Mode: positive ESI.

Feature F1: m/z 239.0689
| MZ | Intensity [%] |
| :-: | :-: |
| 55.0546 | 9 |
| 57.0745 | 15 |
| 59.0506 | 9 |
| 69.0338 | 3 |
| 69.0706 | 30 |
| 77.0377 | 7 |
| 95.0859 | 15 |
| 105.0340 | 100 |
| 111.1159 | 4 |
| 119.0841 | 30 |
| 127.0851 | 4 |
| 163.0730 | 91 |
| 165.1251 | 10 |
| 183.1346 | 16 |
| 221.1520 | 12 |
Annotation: Tentative composition C15H11O3+. The call may need more than this one scan. RT 1.1 min.

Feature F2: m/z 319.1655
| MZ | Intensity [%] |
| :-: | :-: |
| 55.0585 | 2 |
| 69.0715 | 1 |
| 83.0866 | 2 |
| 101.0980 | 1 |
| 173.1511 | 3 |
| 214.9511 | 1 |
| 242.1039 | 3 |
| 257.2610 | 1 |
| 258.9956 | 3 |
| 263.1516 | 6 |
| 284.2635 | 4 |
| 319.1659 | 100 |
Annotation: Tentative composition C20H24NaO2+. Another ion of the same compound would help confirm this. RT 1.3 min.

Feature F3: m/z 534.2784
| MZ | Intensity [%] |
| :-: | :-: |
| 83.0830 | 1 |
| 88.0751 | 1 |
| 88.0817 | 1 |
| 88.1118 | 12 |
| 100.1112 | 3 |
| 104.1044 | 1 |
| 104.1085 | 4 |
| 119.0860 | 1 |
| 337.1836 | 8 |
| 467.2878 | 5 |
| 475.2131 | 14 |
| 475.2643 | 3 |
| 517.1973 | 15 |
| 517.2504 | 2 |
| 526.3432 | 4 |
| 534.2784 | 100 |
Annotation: Precursor loses NH3 to 517.2504. Fragments with one fitting formula: 119.0860 C9H11+, 100.1112 C6H14N+, 88.1118 C5H14N+. No confident formula. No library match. RT 1.3 min.

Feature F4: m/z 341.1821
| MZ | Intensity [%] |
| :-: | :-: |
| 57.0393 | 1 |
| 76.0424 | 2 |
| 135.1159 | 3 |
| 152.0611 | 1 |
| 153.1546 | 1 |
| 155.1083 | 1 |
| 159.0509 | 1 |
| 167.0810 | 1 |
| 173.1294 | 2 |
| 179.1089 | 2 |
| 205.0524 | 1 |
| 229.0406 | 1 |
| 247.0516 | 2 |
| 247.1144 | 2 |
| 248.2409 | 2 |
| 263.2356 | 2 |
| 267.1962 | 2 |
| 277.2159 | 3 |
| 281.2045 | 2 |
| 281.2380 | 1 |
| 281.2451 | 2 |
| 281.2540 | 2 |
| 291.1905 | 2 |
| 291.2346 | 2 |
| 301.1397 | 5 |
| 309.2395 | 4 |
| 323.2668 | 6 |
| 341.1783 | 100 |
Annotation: No confident formula. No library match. RT 1.4 min.

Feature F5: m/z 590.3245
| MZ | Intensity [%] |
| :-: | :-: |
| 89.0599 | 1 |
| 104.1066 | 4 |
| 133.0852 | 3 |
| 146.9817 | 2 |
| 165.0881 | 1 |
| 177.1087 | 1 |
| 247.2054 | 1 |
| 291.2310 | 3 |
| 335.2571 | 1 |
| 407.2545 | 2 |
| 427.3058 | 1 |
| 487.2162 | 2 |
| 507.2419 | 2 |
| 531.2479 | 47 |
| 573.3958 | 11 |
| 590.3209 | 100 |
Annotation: Tentatively the lipid LPC 22:6 (C30H50NO7P, [M+Na]+). Estimated probability 0.62. RT 1.4 min.
Peaks:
- 104.1066 = C5H14NO+
- 531.2479 = C27H41NaO7P+ (loss of C3H9N)
- 590.3209 = C30H50NNaO7P+ precursor

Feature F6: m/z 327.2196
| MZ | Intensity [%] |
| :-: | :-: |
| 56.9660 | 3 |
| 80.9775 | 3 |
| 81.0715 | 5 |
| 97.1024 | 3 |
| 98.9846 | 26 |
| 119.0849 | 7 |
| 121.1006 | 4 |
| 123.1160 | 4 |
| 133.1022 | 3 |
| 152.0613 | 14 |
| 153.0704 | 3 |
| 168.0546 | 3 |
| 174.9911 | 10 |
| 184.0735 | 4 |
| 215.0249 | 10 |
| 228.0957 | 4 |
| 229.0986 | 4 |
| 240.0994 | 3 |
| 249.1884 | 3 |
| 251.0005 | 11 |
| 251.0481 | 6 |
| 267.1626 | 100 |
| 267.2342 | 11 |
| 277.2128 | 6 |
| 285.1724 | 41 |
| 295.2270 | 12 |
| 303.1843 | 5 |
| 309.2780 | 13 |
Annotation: Precursor loses C3H6 to 285.1724. Fragments with one fitting formula: 119.0849 C9H11+. Ranked ion formulas (unconfirmed): C19H27N4O+, score 0.09. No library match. RT 1.5 min.

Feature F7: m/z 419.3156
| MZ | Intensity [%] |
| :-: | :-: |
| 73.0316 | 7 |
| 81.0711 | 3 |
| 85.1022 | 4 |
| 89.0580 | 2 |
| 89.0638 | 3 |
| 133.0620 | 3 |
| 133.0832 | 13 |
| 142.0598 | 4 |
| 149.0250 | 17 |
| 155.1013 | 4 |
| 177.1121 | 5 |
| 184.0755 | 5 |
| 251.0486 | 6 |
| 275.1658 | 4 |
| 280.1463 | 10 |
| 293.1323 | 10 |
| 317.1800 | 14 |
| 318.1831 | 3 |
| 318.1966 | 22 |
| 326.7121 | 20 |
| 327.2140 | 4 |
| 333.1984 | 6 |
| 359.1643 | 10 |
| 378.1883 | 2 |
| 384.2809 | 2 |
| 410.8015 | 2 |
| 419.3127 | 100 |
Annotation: Tentative composition C26H43O4+. RT 1.5 min.

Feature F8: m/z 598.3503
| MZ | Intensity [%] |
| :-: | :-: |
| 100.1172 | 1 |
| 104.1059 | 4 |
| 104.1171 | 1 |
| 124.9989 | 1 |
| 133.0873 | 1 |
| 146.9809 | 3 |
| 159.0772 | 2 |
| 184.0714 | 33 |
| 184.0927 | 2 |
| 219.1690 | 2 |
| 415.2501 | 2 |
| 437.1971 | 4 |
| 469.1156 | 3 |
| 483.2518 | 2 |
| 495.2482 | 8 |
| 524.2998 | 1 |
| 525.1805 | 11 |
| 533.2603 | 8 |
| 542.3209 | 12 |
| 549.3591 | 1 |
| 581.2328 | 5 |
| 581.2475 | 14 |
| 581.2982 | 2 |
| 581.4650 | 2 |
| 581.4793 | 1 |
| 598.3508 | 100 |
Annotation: Tentative composition C31H53NO8P+. RT 1.5 min.
Peaks:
- 104.1059 = C5H14NO+
- 184.0714 = C9H12O4+•
- 437.1971 = C22H32NO6P+•
- 483.2518 = C25H40O7P+
- 495.2482 = C26H40O7P+
- 542.3209 = C28H49NO7P+ (loss of C3H4O)
- 598.3508 = C31H53NO8P+ precursor

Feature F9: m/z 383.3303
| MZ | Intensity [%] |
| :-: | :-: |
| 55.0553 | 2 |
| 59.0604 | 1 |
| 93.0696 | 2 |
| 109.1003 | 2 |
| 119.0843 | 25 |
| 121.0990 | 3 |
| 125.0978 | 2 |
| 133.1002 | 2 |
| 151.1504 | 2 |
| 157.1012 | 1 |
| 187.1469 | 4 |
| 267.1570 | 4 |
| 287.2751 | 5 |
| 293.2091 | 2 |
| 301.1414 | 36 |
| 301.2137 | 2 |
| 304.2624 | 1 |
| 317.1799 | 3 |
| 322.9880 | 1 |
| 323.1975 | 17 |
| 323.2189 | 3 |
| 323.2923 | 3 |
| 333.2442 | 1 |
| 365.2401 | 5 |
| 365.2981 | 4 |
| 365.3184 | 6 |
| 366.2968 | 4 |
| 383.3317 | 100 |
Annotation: Precursor loses H2O to 365.3184. Fragments with one fitting formula: 93.0696 C7H9+, 55.0553 C4H7+. No confident formula. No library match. RT 1.6 min.

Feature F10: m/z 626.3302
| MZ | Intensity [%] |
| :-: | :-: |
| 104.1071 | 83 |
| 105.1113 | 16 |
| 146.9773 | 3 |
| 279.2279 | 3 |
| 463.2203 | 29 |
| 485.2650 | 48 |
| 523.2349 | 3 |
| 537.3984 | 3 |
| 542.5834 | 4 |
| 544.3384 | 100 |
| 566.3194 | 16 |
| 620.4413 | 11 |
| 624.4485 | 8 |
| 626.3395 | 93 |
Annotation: Fragments with one fitting formula: 104.1071 C5H14NO+. Possible markers: 104.1071 (choline). Ranked ion formulas (unconfirmed): C33H49NNaO9+, score 0.14. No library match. RT 1.8 min.

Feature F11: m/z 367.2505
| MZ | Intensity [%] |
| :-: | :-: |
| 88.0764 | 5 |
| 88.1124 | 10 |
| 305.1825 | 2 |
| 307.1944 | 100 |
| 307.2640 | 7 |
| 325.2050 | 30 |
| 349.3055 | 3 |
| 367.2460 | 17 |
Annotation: Fragments with one fitting formula: 88.1124 C5H14N+, 88.0764 C4H10NO+. No confident formula. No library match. RT 2.1 min.

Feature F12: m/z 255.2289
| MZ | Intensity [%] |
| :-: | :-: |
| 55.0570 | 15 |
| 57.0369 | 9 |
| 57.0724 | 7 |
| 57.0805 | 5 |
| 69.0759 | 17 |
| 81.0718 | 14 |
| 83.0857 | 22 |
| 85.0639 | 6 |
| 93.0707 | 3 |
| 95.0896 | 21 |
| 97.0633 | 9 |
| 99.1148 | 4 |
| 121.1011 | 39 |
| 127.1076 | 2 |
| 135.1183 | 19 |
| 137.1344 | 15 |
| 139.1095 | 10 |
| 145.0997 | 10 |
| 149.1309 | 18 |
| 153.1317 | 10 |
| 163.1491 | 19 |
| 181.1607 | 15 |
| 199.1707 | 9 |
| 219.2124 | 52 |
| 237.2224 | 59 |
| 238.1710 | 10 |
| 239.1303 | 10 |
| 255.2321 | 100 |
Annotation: No confident formula. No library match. RT 2.2 min.

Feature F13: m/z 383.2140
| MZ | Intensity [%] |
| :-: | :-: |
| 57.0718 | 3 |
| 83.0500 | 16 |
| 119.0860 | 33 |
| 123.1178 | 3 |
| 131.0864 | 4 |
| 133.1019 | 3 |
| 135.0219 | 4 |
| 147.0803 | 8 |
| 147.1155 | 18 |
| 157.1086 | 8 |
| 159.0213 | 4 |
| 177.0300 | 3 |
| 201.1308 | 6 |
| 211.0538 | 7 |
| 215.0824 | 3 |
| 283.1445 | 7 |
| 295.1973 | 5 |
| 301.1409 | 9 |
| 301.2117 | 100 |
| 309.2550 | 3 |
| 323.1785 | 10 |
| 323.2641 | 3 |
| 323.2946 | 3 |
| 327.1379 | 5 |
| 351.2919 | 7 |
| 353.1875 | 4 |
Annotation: Fragments with one fitting formula: 119.0860 C9H11+, 83.0500 C5H7O+. No confident formula. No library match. RT 2.2 min.

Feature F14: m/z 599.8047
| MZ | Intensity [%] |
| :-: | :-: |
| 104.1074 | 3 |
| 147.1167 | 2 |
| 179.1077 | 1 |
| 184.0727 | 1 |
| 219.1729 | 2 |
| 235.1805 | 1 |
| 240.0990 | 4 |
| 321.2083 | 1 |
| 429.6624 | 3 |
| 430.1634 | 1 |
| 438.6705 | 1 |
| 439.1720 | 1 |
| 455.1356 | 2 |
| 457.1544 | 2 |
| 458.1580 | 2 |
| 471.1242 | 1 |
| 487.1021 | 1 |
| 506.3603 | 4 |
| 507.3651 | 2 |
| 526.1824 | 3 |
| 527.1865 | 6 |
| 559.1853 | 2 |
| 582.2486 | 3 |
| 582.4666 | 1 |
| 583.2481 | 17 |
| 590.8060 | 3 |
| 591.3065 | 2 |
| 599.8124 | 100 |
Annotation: Fragments with one fitting formula: 147.1167 C11H15+, 104.1074 C5H14NO+. Possible markers: 104.1074 (choline). No confident formula. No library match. RT 2.6 min.

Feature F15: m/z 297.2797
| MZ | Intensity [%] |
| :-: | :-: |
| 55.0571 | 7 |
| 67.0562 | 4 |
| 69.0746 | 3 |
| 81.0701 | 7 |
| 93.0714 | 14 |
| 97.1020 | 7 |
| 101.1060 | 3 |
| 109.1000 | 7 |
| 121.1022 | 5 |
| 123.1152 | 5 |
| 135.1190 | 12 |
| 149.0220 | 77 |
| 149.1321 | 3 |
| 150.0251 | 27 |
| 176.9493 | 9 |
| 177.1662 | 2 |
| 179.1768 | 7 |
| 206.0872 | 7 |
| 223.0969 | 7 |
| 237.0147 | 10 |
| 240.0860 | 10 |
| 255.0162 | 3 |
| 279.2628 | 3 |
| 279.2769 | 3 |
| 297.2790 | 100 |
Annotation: Tentative composition C19H37O2+. RT 2.9 min.

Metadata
Organism or sample type: Ovis aries
Dose: low
Treatment: gestational BPA
Material: plasma
Data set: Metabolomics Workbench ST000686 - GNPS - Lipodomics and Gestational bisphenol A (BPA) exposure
Tags: Metabolomics Workbench, ST000686, MS analysis
